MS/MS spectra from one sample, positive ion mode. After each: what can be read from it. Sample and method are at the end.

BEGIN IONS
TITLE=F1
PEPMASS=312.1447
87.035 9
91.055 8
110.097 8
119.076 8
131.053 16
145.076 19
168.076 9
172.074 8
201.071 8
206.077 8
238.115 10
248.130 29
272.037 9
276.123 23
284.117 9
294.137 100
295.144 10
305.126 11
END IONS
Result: The ion is C15H22NO6+. This scan alone may not settle the call. RT = 2.0 min

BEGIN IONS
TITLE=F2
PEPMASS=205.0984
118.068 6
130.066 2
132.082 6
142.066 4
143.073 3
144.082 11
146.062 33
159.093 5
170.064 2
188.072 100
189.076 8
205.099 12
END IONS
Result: Best ion formula, uncertain: C11H13N2O2+. This scan alone may not settle the call. RT = 2.0 min

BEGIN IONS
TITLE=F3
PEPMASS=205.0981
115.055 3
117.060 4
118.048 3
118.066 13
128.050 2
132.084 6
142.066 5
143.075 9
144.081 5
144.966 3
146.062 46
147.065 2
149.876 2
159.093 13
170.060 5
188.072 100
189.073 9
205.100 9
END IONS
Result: Best ion formula, uncertain: C11H13N2O2+. This scan alone may not settle the call. RT = 2.0 min

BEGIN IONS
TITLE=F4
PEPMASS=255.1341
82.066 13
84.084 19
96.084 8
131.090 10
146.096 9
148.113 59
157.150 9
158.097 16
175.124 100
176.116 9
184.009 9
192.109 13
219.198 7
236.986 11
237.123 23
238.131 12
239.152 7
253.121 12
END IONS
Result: The ion is C12H19N2O4+. This scan alone may not settle the call. RT = 2.0 min

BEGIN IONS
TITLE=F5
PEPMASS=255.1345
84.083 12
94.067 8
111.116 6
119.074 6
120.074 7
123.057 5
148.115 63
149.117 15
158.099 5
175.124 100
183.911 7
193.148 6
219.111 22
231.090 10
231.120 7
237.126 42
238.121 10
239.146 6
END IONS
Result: The ion is C12H19N2O4+. This scan alone may not settle the call. RT = 2.0 min

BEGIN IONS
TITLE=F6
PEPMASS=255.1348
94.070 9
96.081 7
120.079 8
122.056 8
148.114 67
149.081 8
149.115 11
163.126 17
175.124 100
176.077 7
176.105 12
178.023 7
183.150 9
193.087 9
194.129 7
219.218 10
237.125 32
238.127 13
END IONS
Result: The ion is C12H19N2O4+. This scan alone may not settle the call. RT = 2.0 min

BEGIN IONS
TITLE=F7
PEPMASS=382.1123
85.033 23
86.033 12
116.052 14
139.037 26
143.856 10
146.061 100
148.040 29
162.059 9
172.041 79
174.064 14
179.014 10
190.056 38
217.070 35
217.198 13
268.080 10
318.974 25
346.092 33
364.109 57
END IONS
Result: Losses from the precursor: 2 H2O to 346.092. Formula: undetermined. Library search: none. RT = 2.0 min

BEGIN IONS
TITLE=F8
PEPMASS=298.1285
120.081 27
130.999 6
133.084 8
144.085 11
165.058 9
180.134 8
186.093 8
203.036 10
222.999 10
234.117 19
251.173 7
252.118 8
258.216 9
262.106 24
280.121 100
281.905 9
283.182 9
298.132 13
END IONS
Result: Best ion formula, uncertain: C14H20NO6+. This scan alone may not settle the call. RT = 1.6 min

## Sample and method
Source: Homo sapiens
Instrument: maXis
Study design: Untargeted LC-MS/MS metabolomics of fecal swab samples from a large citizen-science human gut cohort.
Material: feces
Extract: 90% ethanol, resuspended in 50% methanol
Clinical group: unhealthy (not otherwise specified)
Data set: AmericanGut3K dataset
Accession: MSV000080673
